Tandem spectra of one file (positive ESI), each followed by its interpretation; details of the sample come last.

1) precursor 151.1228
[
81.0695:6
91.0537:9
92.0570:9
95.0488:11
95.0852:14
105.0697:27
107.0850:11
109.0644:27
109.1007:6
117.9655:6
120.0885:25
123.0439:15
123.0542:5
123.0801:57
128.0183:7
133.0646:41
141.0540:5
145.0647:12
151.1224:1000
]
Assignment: Fragments with one fitting formula: 109.1007 C8H13+, 107.0850 C8H11+, 105.0697 C8H9+, 95.0852 C7H11+, 91.0537 C7H7+, 81.0695 C6H9+. Possible markers: 91.0537 (benzyl or tropylium). tR 111 s.

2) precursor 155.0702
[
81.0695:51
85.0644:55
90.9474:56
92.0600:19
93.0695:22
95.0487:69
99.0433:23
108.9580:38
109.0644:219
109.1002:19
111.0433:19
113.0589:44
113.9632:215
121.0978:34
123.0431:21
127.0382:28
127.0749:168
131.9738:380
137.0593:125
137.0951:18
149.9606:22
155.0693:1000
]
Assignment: Composition C8H11O3+; not identified further. tR 115 s.
Fragment ions: 81.0695 C6H9+ loss of C2H2O3; 85.0644 C5H9O+ loss of C3H2O2; 93.0695 C7H9+ loss of CH2O3; 95.0487 C6H7O+ loss of C2H4O2; 99.0433 C5H7O2+ loss of C3H4O; 109.0644 C7H9O+ loss of CH2O2; 111.0433 C6H7O2+ loss of C2H4O; 113.0589 C6H9O2+ loss of C2H2O; 123.0431 C7H7O2+ loss of CH4O; 127.0382 C6H7O3+ loss of C2H4; 127.0749 C7H11O2+ loss of CO; 137.0593 C8H9O2+ loss of H2O; 155.0693 C8H11O3+ precursor

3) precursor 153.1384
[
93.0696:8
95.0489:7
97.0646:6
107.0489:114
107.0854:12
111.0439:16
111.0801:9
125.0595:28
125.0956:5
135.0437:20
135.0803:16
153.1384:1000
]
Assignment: Ion formula probably C9H17N2+. This scan alone may not settle the call. tR 127 s.

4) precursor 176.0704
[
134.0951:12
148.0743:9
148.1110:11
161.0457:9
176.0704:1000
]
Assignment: Ion formula probably C10H10NO2+. This scan alone may not settle the call. tR 102 s.

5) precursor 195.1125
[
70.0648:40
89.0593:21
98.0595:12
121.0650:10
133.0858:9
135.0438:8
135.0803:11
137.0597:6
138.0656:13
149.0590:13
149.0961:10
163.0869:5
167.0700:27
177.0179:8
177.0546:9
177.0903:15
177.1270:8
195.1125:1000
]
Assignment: Ion formula probably C10H15N2O2+. tR 108 s.
Fragment ions: 70.0648 C4H8N+ loss of C6H7NO2; 98.0595 C5H8NO+ loss of C5H7NO; 121.0650 C8H9O+ loss of C2H6N2O; 135.0438 C8H7O2+ loss of C2H8N2; 135.0803 C9H11O+ loss of CH4N2O; 137.0597 C8H9O2+ loss of C2H6N2; 149.0590 C9H9O2+ loss of CH6N2; 163.0869 C9H11N2O+ loss of CH4O; 195.1125 C10H15N2O2+ precursor
Chance of each structure: O=C1C2CCCN2C(=O)C2CCCN12 as [M+H]+, p=0.41; C=CCC1NC(=O)C2CCCN2C1=O as [M+H]+, p=0.04; Pro-Pro, O=C(O)C1CCCN1C(=O)C1CCCN1 as [M+H-H2O]+, p=0.03; something else, p=0.52

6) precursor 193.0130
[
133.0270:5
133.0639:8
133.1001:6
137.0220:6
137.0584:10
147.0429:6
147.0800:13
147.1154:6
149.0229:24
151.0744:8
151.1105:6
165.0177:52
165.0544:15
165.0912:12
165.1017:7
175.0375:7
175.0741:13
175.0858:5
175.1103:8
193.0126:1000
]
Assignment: Ion formula probably C9H5O5+. This scan alone may not settle the call. tR 100 s.

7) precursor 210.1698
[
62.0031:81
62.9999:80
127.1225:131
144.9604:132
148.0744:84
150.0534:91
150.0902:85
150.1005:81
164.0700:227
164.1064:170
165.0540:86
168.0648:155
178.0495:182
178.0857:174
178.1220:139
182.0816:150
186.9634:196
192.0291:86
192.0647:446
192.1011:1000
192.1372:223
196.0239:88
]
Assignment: Ion formula probably C9H24NO4+. Another ion of the same compound would help confirm this. tR 116 s.

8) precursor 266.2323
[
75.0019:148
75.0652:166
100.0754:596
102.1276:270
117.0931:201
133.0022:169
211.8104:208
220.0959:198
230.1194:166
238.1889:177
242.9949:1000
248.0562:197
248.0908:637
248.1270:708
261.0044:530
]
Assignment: Fragments with one fitting formula: 102.1276 C6H16N+. tR 114 s.

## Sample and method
Source given for the study: environmental samples
Instrument: LTQ Orbitrap Elite
Sample: material: aerosol; site: Border Field; setting: coastal air; latitude and longitude as deposited: 32.54 N, 117.12 W; method: LC-MS/MS positive mode, LTQ Orbitrap Elite
Data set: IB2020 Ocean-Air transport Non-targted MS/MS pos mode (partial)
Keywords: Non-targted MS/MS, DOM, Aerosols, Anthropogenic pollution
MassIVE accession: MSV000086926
